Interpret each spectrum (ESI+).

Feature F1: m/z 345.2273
57.0704:52[C4H9+] 60.0449:29 81.0701:31[C6H9+] 82.0653:96 83.0858:25[C6H11+] 93.0698:28[C7H9+] 94.0651:26 95.0857:24[C7H11+] 97.1012:29[C7H13+] 112.0757:26 290.2477:22 291.1954:29[C18H27O3+ (3 H2O lost)] 308.2578:100 309.2615:49
Annotation: Likely formula C18H32O6 ([M+H]+, ion C18H33O6+). This scan alone may not settle the call. Confidence 0.85. Eluted at 3.8 min.
Ranked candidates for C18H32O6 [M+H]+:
delta14-10-PhytoF, CCC(O)C=CC1OC(C(O)CCCCCCCC(=O)O)CC1O 5%
FA 18:2+4O, CCC(O)C1CC(O)C(C=CC(O)CCCCCCCC(=O)O)O1 4%
delta14-9-PhytoF, CCC(O)C=CC(O)C1CC(O)C(CCCCCCCC(=O)O)O1 3%
none of these 88%

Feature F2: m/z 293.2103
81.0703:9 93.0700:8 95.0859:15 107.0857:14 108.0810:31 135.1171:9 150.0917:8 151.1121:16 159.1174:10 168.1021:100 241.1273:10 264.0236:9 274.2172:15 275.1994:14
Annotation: Tentative composition C18H29O3+. This scan alone may not settle the call. Eluted at 3.9 min.

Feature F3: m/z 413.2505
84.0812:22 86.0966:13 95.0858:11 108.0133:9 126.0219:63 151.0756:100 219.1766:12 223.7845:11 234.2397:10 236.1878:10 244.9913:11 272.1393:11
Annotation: Low-mass fragments fit 95.0858 C7H11+, 86.0966 C5H12N+, 84.0812 C5H10N+. Often a marker: 84.0812 (lysine or pipecolate immonium); isomers are possible. No formula scored well. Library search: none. Eluted at 3.9 min.
